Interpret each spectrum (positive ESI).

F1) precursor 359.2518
{"mz_values": [147.112, 215.174, 114.091, 257.184, 93.069, 359.253, 130.085, 112.075, 197.163, 325.246], "intensity_values": [100, 59, 42, 28, 27, 25, 18, 17, 16, 16], "ann": ["C6H15N2O2+", "C11H23N2O2+ loss of C7H12O3", "C6H12NO+", "C13H25N2O3+ loss of C5H10O2", "C7H9+", "precursor", "C6H12NO2+", "C6H10NO+", "C11H21N2O+ loss of C7H14O4", ""]}
Call: Best ion formula, uncertain: C18H35N2O5+. Estimated probability 0.65. It comes off at 199 s.

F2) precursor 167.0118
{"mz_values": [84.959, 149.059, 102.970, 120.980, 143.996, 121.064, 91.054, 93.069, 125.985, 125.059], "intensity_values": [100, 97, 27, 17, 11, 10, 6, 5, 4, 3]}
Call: Reads as inorganic or metal-containing ion. A better scan would help confirm this. Estimated probability 0.78. It comes off at 189 s.

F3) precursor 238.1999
{"mz_values": [193.142, 117.090, 206.116, 214.913, 126.127, 175.132, 150.090, 134.903, 220.168, 238.199], "intensity_values": [100, 98, 13, 10, 9, 8, 8, 7, 6, 6], "ann": ["C9H21O4+ loss of C2H7N", "C6H13O2+ loss of C5H15NO2", "", "", "", "C9H19O3+ loss of C2H9NO", "", "", "", "precursor"]}
Call: Best ion formula, uncertain: C11H28NO4+. Estimated probability 0.67. It comes off at 194 s.
Ranked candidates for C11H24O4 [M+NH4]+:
1-[1-(1-ethoxypropan-2-yloxy)propan-2-yloxy]propan-2-ol, CCOCC(C)OCC(C)OCC(C)O: 12%
3-[3-(3-ethoxypropoxy)propoxy]propan-1-ol, CCOCCCOCCCOCCCO: 5%
none of these: 83%

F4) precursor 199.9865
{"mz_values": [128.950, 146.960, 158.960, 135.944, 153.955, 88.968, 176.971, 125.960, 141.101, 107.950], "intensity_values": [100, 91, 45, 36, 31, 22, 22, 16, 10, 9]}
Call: Reads as inorganic or metal-containing ion. Estimated probability 0.80. It comes off at 203 s.

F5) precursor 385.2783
{"mz_values": [325.246, 114.091, 131.117, 257.184, 147.112, 367.294, 93.069, 215.174, 111.080, 133.100], "intensity_values": [100, 72, 72, 63, 60, 46, 42, 33, 17, 12], "ann": ["C18H33N2O3+ loss of CH4N2O", "C6H12NO+", "C6H15N2O+", "C13H25N2O3+ loss of C6H12N2O", "C6H15N2O2+", "", "C7H9+", "C11H23N2O2+ loss of C8H14N2O2", "C7H11O+", "C10H13+"]}
Call: C19H37N4O4+; most likely C19H36N4O4 as [M+H]+. No structure assigned. Estimated probability 0.82. It comes off at 186 s.

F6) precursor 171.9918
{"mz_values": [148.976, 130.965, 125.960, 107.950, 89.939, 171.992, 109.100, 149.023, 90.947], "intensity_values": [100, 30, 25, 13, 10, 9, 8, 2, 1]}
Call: Reads as inorganic or metal-containing ion. Estimated probability 0.80. It comes off at 214 s.

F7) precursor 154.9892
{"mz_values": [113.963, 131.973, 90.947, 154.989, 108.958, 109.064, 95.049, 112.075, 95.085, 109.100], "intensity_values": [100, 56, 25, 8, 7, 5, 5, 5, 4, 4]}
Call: Probably not a sample metabolite as such: iron adduct ion, FeC4H7N2O+. Estimated probability 0.92. It comes off at 186 s.

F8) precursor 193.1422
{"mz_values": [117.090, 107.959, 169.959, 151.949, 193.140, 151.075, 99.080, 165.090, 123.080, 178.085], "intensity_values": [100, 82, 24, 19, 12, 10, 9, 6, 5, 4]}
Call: C9H21O4+; most likely C9H20O4 as [M+H]+. No structure assigned. It comes off at 189 s.

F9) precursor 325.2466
{"mz_values": [93.069, 147.112, 257.184, 325.246, 114.091, 111.080, 215.174, 130.085, 91.054, 112.075], "intensity_values": [100, 94, 80, 46, 44, 35, 35, 15, 13, 10], "ann": ["C7H9+", "C6H15N2O2+ loss of C12H18O", "C13H25N2O3+ loss of C5H8", "precursor", "C6H12NO+", "C7H11O+", "C11H23N2O2+ loss of C7H10O", "C6H12NO2+ loss of C12H21NO", "C7H7+", "C6H10NO+"]}
Call: C18H33N2O3+; most likely C18H32N2O3 as [M+H]+. No structure assigned. Estimated probability 0.85. It comes off at 216 s.

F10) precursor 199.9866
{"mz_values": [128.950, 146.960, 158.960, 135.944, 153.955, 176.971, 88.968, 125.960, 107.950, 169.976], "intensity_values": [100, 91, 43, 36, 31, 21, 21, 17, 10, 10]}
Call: Reads as inorganic or metal-containing ion. Estimated probability 0.80. It comes off at 197 s.

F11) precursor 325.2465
{"mz_values": [93.069, 147.112, 257.184, 114.091, 325.246, 215.174, 111.080, 130.085, 91.054, 131.117], "intensity_values": [100, 96, 83, 56, 54, 38, 37, 14, 13, 13], "ann": ["C7H9+", "C6H15N2O2+ loss of C12H18O", "C13H25N2O3+ loss of C5H8", "C6H12NO+", "precursor", "C11H23N2O2+ loss of C7H10O", "C7H11O+", "C6H12NO2+ loss of C12H21NO", "C7H7+", "C6H15N2O+ loss of C12H18O2"]}
Call: C18H33N2O3+; most likely C18H32N2O3 as [M+H]+. No structure assigned. Estimated probability 0.85. It comes off at 210 s.

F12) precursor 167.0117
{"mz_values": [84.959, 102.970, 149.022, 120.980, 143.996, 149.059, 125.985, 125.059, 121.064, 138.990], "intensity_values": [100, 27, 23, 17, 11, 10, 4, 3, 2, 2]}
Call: Reads as inorganic or metal-containing ion. Estimated probability 0.80. It comes off at 204 s.

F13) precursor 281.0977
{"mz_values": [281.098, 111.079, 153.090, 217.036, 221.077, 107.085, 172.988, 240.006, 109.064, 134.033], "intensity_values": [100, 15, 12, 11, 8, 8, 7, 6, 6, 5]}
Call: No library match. Formula: undetermined. Losses from the precursor: C2H4O2 to 221.077. Small ions: 153.090 C9H13O2+, 111.079 C7H11O+, 109.064 C7H9O+, 107.085 C8H11+. It comes off at 200 s.

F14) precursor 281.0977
{"mz_values": [281.098, 87.044, 111.080, 153.090, 221.077, 109.101, 93.069, 83.010, 120.080, 107.085], "intensity_values": [100, 60, 14, 11, 7, 7, 6, 5, 5, 4], "ann": ["precursor", "C4H7O2+ loss of C8H11NaO4", "C7H11O+ loss of C5H7NaO5", "C9H13O2+ loss of C3H5NaO4", "C10H14NaO4+ loss of C2H4O2", "C8H13+ loss of C4H5NaO6", "C7H9+ loss of C5H9NaO6", "C2H4NaO2+ loss of C10H14O4", "", "C8H11+ loss of C4H7NaO6"]}
Call: C12H18NaO6+; most likely C12H18O6 as [M+Na]+. No structure assigned. Estimated probability 0.83. It comes off at 206 s.

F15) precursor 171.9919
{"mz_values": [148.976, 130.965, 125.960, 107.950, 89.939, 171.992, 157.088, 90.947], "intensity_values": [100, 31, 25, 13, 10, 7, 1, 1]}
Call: Reads as inorganic or metal-containing ion. Estimated probability 0.80. It comes off at 190 s.

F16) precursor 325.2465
{"mz_values": [93.069, 147.112, 257.184, 114.091, 325.246, 215.174, 111.080, 130.085, 91.054, 88.075], "intensity_values": [100, 93, 76, 45, 41, 34, 34, 15, 13, 10], "ann": ["C7H9+", "C6H15N2O2+ loss of C12H18O", "C13H25N2O3+ loss of C5H8", "C6H12NO+", "precursor", "C11H23N2O2+ loss of C7H10O", "C7H11O+", "C6H12NO2+ loss of C12H21NO", "C7H7+", "C4H10NO+"]}
Call: C18H33N2O3+; most likely C18H32N2O3 as [M+H]+. No structure assigned. Estimated probability 0.85. It comes off at 204 s.

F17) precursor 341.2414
{"mz_values": [147.112, 273.179, 114.091, 341.241, 215.174, 130.085, 127.074, 88.075, 85.064, 112.075], "intensity_values": [100, 55, 43, 38, 28, 18, 17, 13, 10, 9], "ann": ["C6H15N2O2+ loss of C12H18O2", "C13H25N2O4+ loss of C5H8", "C6H12NO+", "precursor", "C11H23N2O2+ loss of C7H10O2", "C6H12NO2+", "C7H11O2+", "C4H10NO+", "C5H9O+", "C6H10NO+"]}
Call: C18H33N2O4+; most likely C18H32N2O4 as [M+H]+. No structure assigned. Estimated probability 0.80. It comes off at 213 s.

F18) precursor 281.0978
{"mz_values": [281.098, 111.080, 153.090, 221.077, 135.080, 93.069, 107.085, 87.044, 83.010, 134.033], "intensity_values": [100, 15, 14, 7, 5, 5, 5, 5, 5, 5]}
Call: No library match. Formula: undetermined. Losses from the precursor: C2H4O2 to 221.077. Small ions: 153.090 C9H13O2+, 135.080 C9H11O+, 111.080 C7H11O+, 107.085 C8H11+, 93.069 C7H9+, 87.044 C4H7O2+. It comes off at 212 s.

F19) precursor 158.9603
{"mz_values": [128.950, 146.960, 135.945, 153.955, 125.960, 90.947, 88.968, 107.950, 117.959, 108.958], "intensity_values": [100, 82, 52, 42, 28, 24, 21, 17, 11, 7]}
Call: Reads as inorganic or metal-containing ion. Estimated probability 0.80. It comes off at 213 s.

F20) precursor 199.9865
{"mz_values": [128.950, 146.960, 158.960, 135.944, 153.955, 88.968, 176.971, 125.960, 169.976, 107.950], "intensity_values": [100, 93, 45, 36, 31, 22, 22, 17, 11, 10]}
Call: Reads as inorganic or metal-containing ion. Estimated probability 0.80. It comes off at 217 s.

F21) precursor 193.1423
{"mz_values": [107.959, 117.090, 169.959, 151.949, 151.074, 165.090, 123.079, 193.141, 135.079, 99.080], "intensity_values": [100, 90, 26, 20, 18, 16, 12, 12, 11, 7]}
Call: C9H21O4+; most likely C9H20O4 as [M+H]+. No structure assigned. It comes off at 195 s.

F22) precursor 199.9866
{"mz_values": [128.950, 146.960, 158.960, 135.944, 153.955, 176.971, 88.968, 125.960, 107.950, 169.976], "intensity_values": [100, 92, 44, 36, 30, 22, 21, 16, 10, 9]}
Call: Reads as inorganic or metal-containing ion. Estimated probability 0.80. It comes off at 191 s.

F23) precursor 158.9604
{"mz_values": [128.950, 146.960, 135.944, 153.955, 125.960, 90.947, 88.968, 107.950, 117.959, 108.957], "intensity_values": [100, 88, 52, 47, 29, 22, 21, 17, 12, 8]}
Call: Reads as inorganic or metal-containing ion. Estimated probability 0.80. It comes off at 195 s.

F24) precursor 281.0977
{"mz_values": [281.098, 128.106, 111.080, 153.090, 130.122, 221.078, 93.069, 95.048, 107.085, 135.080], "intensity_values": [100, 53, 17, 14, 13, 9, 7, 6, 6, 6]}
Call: Composition C12H18NaO6+; not identified further. A better scan would help confirm this. It comes off at 219 s.

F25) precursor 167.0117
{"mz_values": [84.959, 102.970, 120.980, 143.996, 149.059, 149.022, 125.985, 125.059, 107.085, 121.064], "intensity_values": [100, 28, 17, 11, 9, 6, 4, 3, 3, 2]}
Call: Reads as inorganic or metal-containing ion. Estimated probability 0.80. It comes off at 214 s.

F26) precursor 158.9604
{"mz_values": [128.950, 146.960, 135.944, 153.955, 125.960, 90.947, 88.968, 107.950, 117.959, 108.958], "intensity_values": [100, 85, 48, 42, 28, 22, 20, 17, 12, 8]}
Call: Reads as inorganic or metal-containing ion. Estimated probability 0.80. It comes off at 189 s.

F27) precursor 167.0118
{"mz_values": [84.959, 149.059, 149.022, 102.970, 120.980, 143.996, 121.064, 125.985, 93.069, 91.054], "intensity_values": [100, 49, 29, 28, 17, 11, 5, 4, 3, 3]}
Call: Reads as inorganic or metal-containing ion. Estimated probability 0.80. It comes off at 197 s.

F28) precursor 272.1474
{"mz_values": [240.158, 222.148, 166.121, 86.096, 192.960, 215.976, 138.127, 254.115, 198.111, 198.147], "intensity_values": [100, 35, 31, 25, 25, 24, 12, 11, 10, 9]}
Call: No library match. Candidate ion formulas, none certain: C13H22NO5+, score 0.55. Under C13H22NO5+: fragments: 198.147 C11H20NO2+, 198.111 C10H16NO3+, 166.121 C10H16NO+, 138.127 C9H16N+, 86.096 C5H12N+. It comes off at 185 s.

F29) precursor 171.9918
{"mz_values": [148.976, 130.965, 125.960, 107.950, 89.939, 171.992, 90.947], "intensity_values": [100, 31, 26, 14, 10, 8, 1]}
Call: Reads as inorganic or metal-containing ion. Estimated probability 0.80. It comes off at 199 s.

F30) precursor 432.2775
{"mz_values": [89.059, 133.085, 415.251, 177.111, 87.044, 221.137, 131.069, 371.225, 327.199, 283.173], "intensity_values": [100, 70, 20, 20, 5, 4, 2, 2, 2, 2], "ann": ["C4H9O2+ (piece *CCOCCO)", "C6H13O3+ (piece *CCOCCOCCO)", "C18H39O10+ loss of NH3", "C8H17O4+ (piece *CCOCCOCCOCCO)", "C4H7O2+", "", "", "", "", ""]}
Call: [M+NH4]+ of C18H38O10, probably Nonaethylene glycol, OCCOCCOCCOCCOCCOCCOCCOCCOCCO. Estimated probability 0.88. It comes off at 217 s.
Ranked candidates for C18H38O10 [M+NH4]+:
Nonaethylene glycol, OCCOCCOCCOCCOCCOCCOCCOCCOCCO: 88%
none of these: 12%

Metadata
Source given for the study: environmental samples
Instrument: Q Exactive
Preparation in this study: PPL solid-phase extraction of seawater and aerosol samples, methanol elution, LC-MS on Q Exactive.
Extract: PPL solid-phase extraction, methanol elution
Time: bloom 1
Project: IIN - MART2018 Sea Spray Aerosol
